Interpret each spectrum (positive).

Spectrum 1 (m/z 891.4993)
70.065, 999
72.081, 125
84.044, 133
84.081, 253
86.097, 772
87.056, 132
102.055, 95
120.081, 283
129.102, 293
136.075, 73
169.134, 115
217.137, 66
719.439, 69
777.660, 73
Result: Fragments with one fitting formula: 169.134 C9H17N2O+, 120.081 C8H10N+, 102.055 C4H8NO2+, 87.056 C3H7N2O+, 86.097 C5H12N+, 84.081 C5H10N+, 84.044 C4H6NO+, 72.081 C4H10N+, 70.065 C4H8N+. Possible markers: 120.081 (phenylalanine immonium), 86.097 (leucine or isoleucine immonium), 84.081 (lysine or pipecolate immonium). It comes off at 185 s.

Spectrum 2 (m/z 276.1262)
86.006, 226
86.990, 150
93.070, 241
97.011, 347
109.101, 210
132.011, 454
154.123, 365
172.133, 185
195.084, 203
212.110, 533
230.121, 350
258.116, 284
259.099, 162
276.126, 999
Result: [M+H]+ of C12H21NO4S; best candidate, uncertain: 2-(7-carboxyheptyl)-1,3-thiazolidine-4-carboxylic acid, O=C(O)CCCCCCCC1NC(C(=O)O)CS1. Class: Carboxylic acids and derivatives. Estimated probability 0.68. It comes off at 169 s.
Ranked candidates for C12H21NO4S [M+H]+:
  2-(7-carboxyheptyl)-1,3-thiazolidine-4-carboxylic acid, O=C(O)CCCCCCCC1NC(C(=O)O)CS1, p=68%
  none of these, p=32%
Fragment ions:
  276.126 = C12H22NO4S+ precursor
  259.099 = C12H19O4S+ loss of NH3
  258.116 = C12H20NO3S+ loss of H2O
  230.121 = C11H20NO2S+ loss of CH2O2
  212.110 = C11H18NOS+ loss of CH2O2 + H2O
  195.084 = C11H15OS+ loss of CH7NO3
  172.133 = C9H18NO2+
  154.123 = C9H16NO+
  132.011 = C4H6NO2S+
  109.101 = C8H13+
  97.011 = C5H5S+
  93.070 = C7H9+
  86.990 = C3H3OS+
  86.006 = C3H4NS+

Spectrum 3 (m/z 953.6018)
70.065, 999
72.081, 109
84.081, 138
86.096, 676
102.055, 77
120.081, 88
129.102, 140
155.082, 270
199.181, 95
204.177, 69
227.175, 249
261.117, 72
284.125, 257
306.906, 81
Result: Best ion formula, uncertain: C45H81N10O12+. Estimated probability 0.89. It comes off at 193 s.
Fragment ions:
  227.175 = C12H23N2O2+
  199.181 = C11H23N2O+
  155.082 = C7H11N2O2+
  120.081 = C8H10N+
  102.055 = C4H8NO2+
  86.096 = C5H12N+
  84.081 = C5H10N+
  72.081 = C4H10N+
  70.065 = C4H8N+

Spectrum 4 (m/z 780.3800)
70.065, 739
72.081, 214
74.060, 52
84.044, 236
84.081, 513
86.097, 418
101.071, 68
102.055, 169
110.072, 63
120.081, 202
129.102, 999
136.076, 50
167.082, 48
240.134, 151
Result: Fragments with one fitting formula: 120.081 C8H10N+, 110.072 C5H8N3+, 102.055 C4H8NO2+, 101.071 C4H9N2O+, 86.097 C5H12N+, 84.081 C5H10N+, 84.044 C4H6NO+, 74.060 C3H8NO+, 72.081 C4H10N+, 70.065 C4H8N+. Possible markers: 120.081 (phenylalanine immonium), 86.097 (leucine or isoleucine immonium), 84.081 (lysine or pipecolate immonium). It comes off at 175 s.

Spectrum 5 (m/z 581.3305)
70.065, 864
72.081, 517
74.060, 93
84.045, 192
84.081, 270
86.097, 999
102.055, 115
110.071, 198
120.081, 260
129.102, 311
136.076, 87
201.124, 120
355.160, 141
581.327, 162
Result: Fragments with one fitting formula: 136.076 C8H10NO+, 120.081 C8H10N+, 110.071 C5H8N3+, 102.055 C4H8NO2+, 86.097 C5H12N+, 84.081 C5H10N+, 84.045 C4H6NO+, 74.060 C3H8NO+, 72.081 C4H10N+, 70.065 C4H8N+. Possible markers: 120.081 (phenylalanine immonium), 110.071 (histidine immonium), 86.097 (leucine or isoleucine immonium). Formula candidates: C27H45N6O8+, score 0.14. It comes off at 183 s.

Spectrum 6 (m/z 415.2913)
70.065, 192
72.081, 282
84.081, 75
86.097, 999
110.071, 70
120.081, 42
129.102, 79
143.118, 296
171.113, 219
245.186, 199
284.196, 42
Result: Tentatively CC(C)CC(NC(=O)C(CC(C)C)NC(=O)C(NC(=O)C(C)N)C(C)C)C(=O)O or a related isomer (C20H38N4O5, [M+H]+). Class: Polypeptides. Estimated probability 0.51. It comes off at 182 s.
Fragment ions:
  284.196 = C14H26N3O3+
  245.186 = C12H25N2O3+
  171.113 = C8H15N2O2+
  143.118 = C7H15N2O+
  120.081 = C8H10N+
  110.071 = C5H8N3+
  86.097 = C5H12N+
  84.081 = C5H10N+
  72.081 = C4H10N+
  70.065 = C4H8N+

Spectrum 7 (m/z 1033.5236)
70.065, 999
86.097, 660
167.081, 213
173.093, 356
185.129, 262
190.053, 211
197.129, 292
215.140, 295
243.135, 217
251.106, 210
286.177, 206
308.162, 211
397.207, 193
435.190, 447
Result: Fragments with one fitting formula: 167.081 C8H11N2O2+, 86.097 C5H12N+, 70.065 C4H8N+. Possible markers: 86.097 (leucine or isoleucine immonium), 70.065 (proline immonium). It comes off at 188 s.

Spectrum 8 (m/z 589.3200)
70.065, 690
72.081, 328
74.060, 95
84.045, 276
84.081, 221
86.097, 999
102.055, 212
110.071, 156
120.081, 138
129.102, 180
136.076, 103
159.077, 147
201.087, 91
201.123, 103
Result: Fragments with one fitting formula: 159.077 C6H11N2O3+, 136.076 C8H10NO+, 120.081 C8H10N+, 110.071 C5H8N3+, 102.055 C4H8NO2+, 86.097 C5H12N+, 84.081 C5H10N+, 84.045 C4H6NO+, 74.060 C3H8NO+, 72.081 C4H10N+, 70.065 C4H8N+. Possible markers: 110.071 (histidine immonium), 86.097 (leucine or isoleucine immonium), 84.081 (lysine or pipecolate immonium). Formula candidates: C25H45N6O10+, score 0.09. It comes off at 171 s.

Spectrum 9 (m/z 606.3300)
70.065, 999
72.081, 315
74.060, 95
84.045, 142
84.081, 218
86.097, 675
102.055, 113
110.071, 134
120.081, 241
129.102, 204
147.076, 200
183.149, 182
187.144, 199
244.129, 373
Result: Fragments with one fitting formula: 147.076 C5H11N2O3+, 120.081 C8H10N+, 110.071 C5H8N3+, 102.055 C4H8NO2+, 86.097 C5H12N+, 84.081 C5H10N+, 84.045 C4H6NO+, 74.060 C3H8NO+, 72.081 C4H10N+, 70.065 C4H8N+. Possible markers: 120.081 (phenylalanine immonium), 86.097 (leucine or isoleucine immonium), 84.081 (lysine or pipecolate immonium). It comes off at 170 s.

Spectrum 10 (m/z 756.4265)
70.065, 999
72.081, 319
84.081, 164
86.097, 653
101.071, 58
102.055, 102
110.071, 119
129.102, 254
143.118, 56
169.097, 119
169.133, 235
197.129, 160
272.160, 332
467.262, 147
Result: Fragments with one fitting formula: 169.097 C8H13N2O2+, 110.071 C5H8N3+, 102.055 C4H8NO2+, 101.071 C4H9N2O+, 86.097 C5H12N+, 84.081 C5H10N+, 72.081 C4H10N+, 70.065 C4H8N+. Possible markers: 86.097 (leucine or isoleucine immonium), 84.081 (lysine or pipecolate immonium), 70.065 (proline immonium). Formula candidates: C37H62N3O13+, score 0.16. It comes off at 169 s.

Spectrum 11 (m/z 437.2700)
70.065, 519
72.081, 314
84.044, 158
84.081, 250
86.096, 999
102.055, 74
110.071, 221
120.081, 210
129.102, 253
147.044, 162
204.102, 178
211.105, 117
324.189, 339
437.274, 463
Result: Fragments with one fitting formula: 120.081 C8H10N+, 110.071 C5H8N3+, 102.055 C4H8NO2+, 86.096 C5H12N+, 84.081 C5H10N+, 84.044 C4H6NO+, 72.081 C4H10N+, 70.065 C4H8N+. Possible markers: 120.081 (phenylalanine immonium), 110.071 (histidine immonium), 86.096 (leucine or isoleucine immonium). It comes off at 183 s.

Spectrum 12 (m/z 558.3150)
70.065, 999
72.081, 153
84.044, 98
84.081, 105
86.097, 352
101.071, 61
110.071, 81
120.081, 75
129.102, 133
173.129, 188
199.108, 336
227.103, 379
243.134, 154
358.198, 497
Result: Ion C25H44N5O9+, likely [M+H]+ of C25H43N5O9; structure open. Estimated probability 0.80. It comes off at 169 s.
Fragment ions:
  358.198 = C16H28N3O6+
  243.134 = C11H19N2O4+
  227.103 = C10H15N2O4+
  199.108 = C9H15N2O3+
  173.129 = C8H17N2O2+
  120.081 = C8H10N+
  110.071 = C5H8N3+
  101.071 = C4H9N2O+
  86.097 = C5H12N+
  84.081 = C5H10N+
  84.044 = C4H6NO+
  72.081 = C4H10N+
  70.065 = C4H8N+

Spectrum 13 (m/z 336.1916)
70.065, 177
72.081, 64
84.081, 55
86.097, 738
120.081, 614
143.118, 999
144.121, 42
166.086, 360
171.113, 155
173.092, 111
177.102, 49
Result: Tentatively Gly-Leu-Phe, CC(C)CC(NC(=O)CN)C(=O)NC(Cc1ccccc1)C(=O)O or a related isomer (C17H25N3O4, [M+H]+). Estimated probability 0.51. It comes off at 181 s.
Ranked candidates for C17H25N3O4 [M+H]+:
  Gly-Leu-Phe, CC(C)CC(NC(=O)CN)C(=O)NC(Cc1ccccc1)C(=O)O, p=29%
  Gly-Phe-Leu, CC(C)CC(NC(=O)C(Cc1ccccc1)NC(=O)CN)C(=O)O, p=5%
  Gly-Phe-Ile, CCC(C)C(NC(=O)C(Cc1ccccc1)NC(=O)CN)C(=O)O, p=5%
  Gly-Ile-Phe, CCC(C)C(NC(=O)CN)C(=O)NC(Cc1ccccc1)C(=O)O, p=5%
  none of these, p=56%
Fragment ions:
  177.102 = C10H13N2O+
  173.092 = C7H13N2O3+
  171.113 = C8H15N2O2+
  166.086 = C9H12NO2+
  143.118 = C7H15N2O+
  120.081 = C8H10N+
  86.097 = C5H12N+
  84.081 = C5H10N+
  72.081 = C4H10N+
  70.065 = C4H8N+

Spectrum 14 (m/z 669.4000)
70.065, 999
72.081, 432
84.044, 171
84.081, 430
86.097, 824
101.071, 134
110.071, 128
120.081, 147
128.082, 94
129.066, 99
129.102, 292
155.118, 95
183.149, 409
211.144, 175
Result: Fragments with one fitting formula: 155.118 C8H15N2O+, 129.066 C5H9N2O2+, 128.082 C5H10N3O+, 120.081 C8H10N+, 110.071 C5H8N3+, 101.071 C4H9N2O+, 86.097 C5H12N+, 84.081 C5H10N+, 84.044 C4H6NO+, 72.081 C4H10N+, 70.065 C4H8N+. Possible markers: 86.097 (leucine or isoleucine immonium), 84.081 (lysine or pipecolate immonium), 84.044 (glutamate or glutamine fragment). It comes off at 170 s.

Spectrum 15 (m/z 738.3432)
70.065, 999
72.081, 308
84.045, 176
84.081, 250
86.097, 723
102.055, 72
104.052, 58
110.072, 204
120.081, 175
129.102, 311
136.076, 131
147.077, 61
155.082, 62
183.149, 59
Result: Best ion formula, uncertain: C34H49N7NaO10+. This ion alone may not settle the call. Estimated probability 0.80. It comes off at 173 s.
Fragment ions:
  183.149 = C10H19N2O+
  155.082 = C7H11N2O2+
  147.077 = C5H11N2O3+
  136.076 = C8H10NO+
  120.081 = C8H10N+
  110.072 = C5H8N3+
  102.055 = C4H8NO2+
  86.097 = C5H12N+
  84.081 = C5H10N+
  84.045 = C4H6NO+
  72.081 = C4H10N+
  70.065 = C4H8N+

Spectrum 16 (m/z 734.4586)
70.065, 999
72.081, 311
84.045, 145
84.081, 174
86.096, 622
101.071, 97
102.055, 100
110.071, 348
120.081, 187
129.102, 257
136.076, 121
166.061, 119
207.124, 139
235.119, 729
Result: Ion C35H60N9O8+, likely [M+H]+ of C35H59N9O8; structure open. This scan alone may not settle the call. Estimated probability 0.76. It comes off at 185 s.
Fragment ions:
  235.119 = C11H15N4O2+
  207.124 = C10H15N4O+
  166.061 = C7H8N3O2+
  136.076 = C8H10NO+
  120.081 = C8H10N+
  110.071 = C5H8N3+
  102.055 = C4H8NO2+
  101.071 = C4H9N2O+
  86.096 = C5H12N+
  84.081 = C5H10N+
  84.045 = C4H6NO+
  72.081 = C4H10N+
  70.065 = C4H8N+

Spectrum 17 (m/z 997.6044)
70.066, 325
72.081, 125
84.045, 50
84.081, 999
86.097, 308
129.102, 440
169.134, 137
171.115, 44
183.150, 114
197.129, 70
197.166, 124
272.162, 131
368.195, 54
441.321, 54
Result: Best ion formula, uncertain: C45H81N12O13+. Estimated probability 0.57. It comes off at 172 s.
Fragment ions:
  272.162 = C13H18N7+
  197.166 = C11H21N2O+
  197.129 = C10H17N2O2+
  183.150 = C10H19N2O+
  169.134 = C9H17N2O+
  86.097 = C5H12N+
  84.081 = C5H10N+
  84.045 = C4H6NO+
  72.081 = C4H10N+
  70.066 = C4H8N+

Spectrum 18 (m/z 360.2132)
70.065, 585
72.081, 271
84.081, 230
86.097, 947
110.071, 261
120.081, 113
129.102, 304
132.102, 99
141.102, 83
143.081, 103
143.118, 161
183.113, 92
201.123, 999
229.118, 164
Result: Tentatively Leu-Asp-Ile, CCC(C)C(NC(=O)C(CC(=O)O)NC(=O)C(N)CC(C)C)C(=O)O or a related isomer (C16H29N3O6, [M+H]+). Estimated probability 0.51. It comes off at 169 s.
Ranked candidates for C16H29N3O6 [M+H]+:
  Ile-Asp-Ile, CCC(C)C(N)C(=O)NC(CC(=O)O)C(=O)NC(C(=O)O)C(C)CC, p=11%
  Leu-Asp-Leu, CC(C)CC(N)C(=O)NC(CC(=O)O)C(=O)NC(CC(C)C)C(=O)O, p=8%
  Leu-Asp-Ile, CCC(C)C(NC(=O)C(CC(=O)O)NC(=O)C(N)CC(C)C)C(=O)O, p=7%
  Ile-Asp-Leu, CCC(C)C(N)C(=O)NC(CC(=O)O)C(=O)NC(CC(C)C)C(=O)O, p=6%
  none of these, p=68%
Fragment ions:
  229.118 = C10H17N2O4+
  201.123 = C9H17N2O3+
  183.113 = C9H15N2O2+
  143.118 = C7H15N2O+
  143.081 = C6H11N2O2+
  141.102 = C7H13N2O+
  132.102 = C6H14NO2+
  120.081 = C8H10N+
  110.071 = C5H8N3+
  86.097 = C5H12N+
  84.081 = C5H10N+
  72.081 = C4H10N+
  70.065 = C4H8N+

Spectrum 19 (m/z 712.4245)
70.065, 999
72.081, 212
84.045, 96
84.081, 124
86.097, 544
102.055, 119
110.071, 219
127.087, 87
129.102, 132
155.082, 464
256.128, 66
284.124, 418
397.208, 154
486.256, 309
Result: Ion C33H58N7O10+, likely [M+H]+ of C33H57N7O10; structure open. Estimated probability 0.84. It comes off at 185 s.
Fragment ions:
  486.256 = C21H36N5O8+
  284.124 = C12H18N3O5+
  155.082 = C7H11N2O2+
  127.087 = C6H11N2O+
  110.071 = C5H8N3+
  102.055 = C4H8NO2+
  86.097 = C5H12N+
  84.081 = C5H10N+
  84.045 = C4H6NO+
  72.081 = C4H10N+
  70.065 = C4H8N+

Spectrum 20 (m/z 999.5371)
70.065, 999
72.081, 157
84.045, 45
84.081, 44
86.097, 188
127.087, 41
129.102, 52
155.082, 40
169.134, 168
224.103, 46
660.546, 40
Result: Fragments with one fitting formula: 169.134 C9H17N2O+, 86.097 C5H12N+, 72.081 C4H10N+, 70.065 C4H8N+. Possible markers: 86.097 (leucine or isoleucine immonium), 70.065 (proline immonium). It comes off at 190 s.

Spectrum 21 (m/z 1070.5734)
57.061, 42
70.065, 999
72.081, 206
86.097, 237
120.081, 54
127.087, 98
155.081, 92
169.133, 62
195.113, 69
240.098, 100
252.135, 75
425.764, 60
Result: Fragments with one fitting formula: 155.081 C7H11N2O2+, 127.087 C6H11N2O+, 120.081 C8H10N+, 86.097 C5H12N+, 72.081 C4H10N+, 70.065 C4H8N+. Possible markers: 86.097 (leucine or isoleucine immonium), 70.065 (proline immonium). It comes off at 191 s.

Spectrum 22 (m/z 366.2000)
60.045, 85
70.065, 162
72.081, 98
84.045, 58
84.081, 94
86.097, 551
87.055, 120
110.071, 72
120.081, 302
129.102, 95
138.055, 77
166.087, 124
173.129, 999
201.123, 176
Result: Tentatively Ser-Leu-Phe, CC(C)CC(NC(=O)C(N)CO)C(=O)NC(Cc1ccccc1)C(=O)O or a related isomer (C18H27N3O5, [M+H]+). Class: Polypeptides. Estimated probability 0.53. It comes off at 179 s.
Ranked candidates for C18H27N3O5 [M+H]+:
  Ser-Leu-Phe, CC(C)CC(NC(=O)C(N)CO)C(=O)NC(Cc1ccccc1)C(=O)O, p=26%
  Ser-Ile-Phe, CCC(C)C(NC(=O)C(N)CO)C(=O)NC(Cc1ccccc1)C(=O)O, p=7%
  none of these, p=67%
Fragment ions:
  201.123 = C9H17N2O3+
  173.129 = C8H17N2O2+
  166.087 = C9H12NO2+
  138.055 = C7H8NO2+
  120.081 = C8H10N+
  110.071 = C5H8N3+
  87.055 = C3H7N2O+
  86.097 = C5H12N+
  84.081 = C5H10N+
  84.045 = C4H6NO+
  72.081 = C4H10N+
  70.065 = C4H8N+
  60.045 = C2H6NO+

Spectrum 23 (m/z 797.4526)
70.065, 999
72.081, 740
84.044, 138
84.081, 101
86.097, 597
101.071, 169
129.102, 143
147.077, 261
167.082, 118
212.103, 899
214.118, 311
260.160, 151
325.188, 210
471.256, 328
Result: Ion C35H61N10O11+, likely [M+H]+ of C35H60N10O11; structure open. Class: Polypeptides. Estimated probability 0.76. It comes off at 183 s.
Fragment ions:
  260.160 = C11H22N3O4+
  214.118 = C9H16N3O3+
  212.103 = C9H14N3O3+
  167.082 = C8H11N2O2+
  147.077 = C5H11N2O3+
  101.071 = C4H9N2O+
  86.097 = C5H12N+
  84.081 = C5H10N+
  84.044 = C4H6NO+
  72.081 = C4H10N+
  70.065 = C4H8N+

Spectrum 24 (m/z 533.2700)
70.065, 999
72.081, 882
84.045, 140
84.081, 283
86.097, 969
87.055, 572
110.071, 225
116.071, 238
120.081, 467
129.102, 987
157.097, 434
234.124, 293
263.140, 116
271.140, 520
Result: Tentatively CC(C)C(NC(=O)CN)C(=O)NC(CC(N)=O)C(=O)NC(Cc1ccccc1)C(=O)N1CCCC1C(=O)O or a related isomer (C25H36N6O7, [M+H]+). Estimated probability 0.56. It comes off at 172 s.
Ranked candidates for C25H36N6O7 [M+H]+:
  CC(C)C(NC(=O)CN)C(=O)NC(CC(N)=O)C(=O)NC(Cc1ccccc1)C(=O)N1CCCC1C(=O)O, p=56%
  none of these, p=44%
Fragment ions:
  271.140 = C11H19N4O4+
  263.140 = C14H19N2O3+
  234.124 = C12H16N3O2+
  157.097 = C7H13N2O2+
  120.081 = C8H10N+
  116.071 = C5H10NO2+
  110.071 = C5H8N3+
  87.055 = C3H7N2O+
  86.097 = C5H12N+
  84.081 = C5H10N+
  84.045 = C4H6NO+
  72.081 = C4H10N+
  70.065 = C4H8N+

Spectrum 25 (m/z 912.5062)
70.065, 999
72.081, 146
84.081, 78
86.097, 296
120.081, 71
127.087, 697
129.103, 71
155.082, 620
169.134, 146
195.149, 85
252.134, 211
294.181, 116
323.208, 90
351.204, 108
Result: Fragments with one fitting formula: 169.134 C9H17N2O+, 155.082 C7H11N2O2+, 127.087 C6H11N2O+, 120.081 C8H10N+, 86.097 C5H12N+, 84.081 C5H10N+, 72.081 C4H10N+, 70.065 C4H8N+. Possible markers: 86.097 (leucine or isoleucine immonium), 70.065 (proline immonium). It comes off at 187 s.

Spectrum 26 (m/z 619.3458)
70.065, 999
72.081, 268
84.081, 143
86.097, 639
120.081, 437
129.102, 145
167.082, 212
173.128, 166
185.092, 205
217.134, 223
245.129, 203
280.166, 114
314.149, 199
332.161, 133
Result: Ion C30H47N6O8+, likely [M+H]+ of C30H46N6O8; structure open. Estimated probability 0.75. It comes off at 191 s.
Ranked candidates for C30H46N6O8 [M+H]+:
  CC(C)CC(NC(=O)C(CO)NC(=O)C1CCCN1C(=O)C(N)Cc1ccccc1)C(=O)NC(C(=O)NCC(=O)O)C(C)C (in silico), p=10%
  CCC(C)C(NC(=O)C(CO)NC(=O)C1CCCN1C(=O)C(N)Cc1ccccc1)C(=O)NC(C(=O)NCC(=O)O)C(C)C (in silico), p=3%
  none of these, p=87%
Fragment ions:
  332.161 = C17H22N3O4+
  314.149 = C17H20N3O3+
  280.166 = C14H22N3O3+
  245.129 = C14H17N2O2+
  217.134 = C13H17N2O+
  185.092 = C8H13N2O3+
  173.128 = C8H17N2O2+
  167.082 = C8H11N2O2+
  120.081 = C8H10N+
  86.097 = C5H12N+
  84.081 = C5H10N+
  72.081 = C4H10N+
  70.065 = C4H8N+

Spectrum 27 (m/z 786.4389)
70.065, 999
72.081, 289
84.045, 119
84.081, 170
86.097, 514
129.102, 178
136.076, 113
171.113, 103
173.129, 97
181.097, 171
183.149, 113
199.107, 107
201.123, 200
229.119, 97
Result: Best ion formula, uncertain: C44H60N5O8+. This ion alone may not settle the call. Estimated probability 0.52. It comes off at 189 s.
Fragment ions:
  229.119 = C10H17N2O4+
  201.123 = C9H17N2O3+
  199.107 = C9H15N2O3+
  183.149 = C10H19N2O+
  181.097 = C9H13N2O2+
  173.129 = C8H17N2O2+
  171.113 = C8H15N2O2+
  136.076 = C8H10NO+
  86.097 = C5H12N+
  84.081 = C5H10N+
  84.045 = C4H6NO+
  72.081 = C4H10N+
  70.065 = C4H8N+

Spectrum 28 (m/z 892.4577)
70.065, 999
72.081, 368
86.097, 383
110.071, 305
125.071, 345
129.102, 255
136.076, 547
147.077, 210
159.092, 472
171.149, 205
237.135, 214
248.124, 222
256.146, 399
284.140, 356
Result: Tentatively CC(C)C(N)C(=O)NC(C(=O)NC(Cc1ccc(O)cc1)C(=O)N1CCCC1C(=O)NC(Cc1c[nH]c2ccccc12)C(=O)NC(C(=O)NC(CCC(N)=O)C(=O)O)C(C)O)C(C)C or a related isomer (C44H61N9O11, [M+H]+). Estimated probability 0.59. It comes off at 192 s.
Ranked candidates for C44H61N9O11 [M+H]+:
  CC(C)C(N)C(=O)NC(C(=O)NC(Cc1ccc(O)cc1)C(=O)N1CCCC1C(=O)NC(Cc1c[nH]c2ccccc12)C(=O)NC(C(=O)NC(CCC(N)=O)C(=O)O)C(C)O)C(C)C, p=59%
  none of these, p=41%
Fragment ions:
  284.140 = C16H18N3O2+
  248.124 = C9H18N3O5+
  237.135 = C11H17N4O2+
  171.149 = C9H19N2O+
  159.092 = C10H11N2+
  147.077 = C5H11N2O3+
  136.076 = C8H10NO+
  125.071 = C6H9N2O+
  110.071 = C5H8N3+
  86.097 = C5H12N+
  72.081 = C4H10N+
  70.065 = C4H8N+

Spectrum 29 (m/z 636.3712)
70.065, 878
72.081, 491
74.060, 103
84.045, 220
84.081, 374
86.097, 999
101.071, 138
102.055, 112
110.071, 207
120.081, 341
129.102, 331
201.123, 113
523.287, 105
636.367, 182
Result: Best ion formula, uncertain: C28H51N7NaO8+. This ion alone may not settle the call. Estimated probability 0.72. It comes off at 182 s.
Fragment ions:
  636.367 = C28H51N7NaO8+ precursor
  201.123 = C9H17N2O3+
  120.081 = C8H10N+
  110.071 = C5H8N3+
  102.055 = C4H8NO2+
  101.071 = C4H9N2O+
  86.097 = C5H12N+
  84.081 = C5H10N+
  84.045 = C4H6NO+
  74.060 = C3H8NO+
  72.081 = C4H10N+
  70.065 = C4H8N+

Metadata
Organism: Mus musculus
MS platform: Q Exactive
Preparation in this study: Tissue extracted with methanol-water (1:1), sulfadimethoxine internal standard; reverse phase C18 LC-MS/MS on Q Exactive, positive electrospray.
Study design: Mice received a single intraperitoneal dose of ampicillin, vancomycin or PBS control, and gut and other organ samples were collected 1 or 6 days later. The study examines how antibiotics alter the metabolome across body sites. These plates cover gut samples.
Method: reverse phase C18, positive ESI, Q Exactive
Extract: methanol-water (1:1)
Data set: ABX 3D Mouse Plates 1-16
Tags: 3DMouse
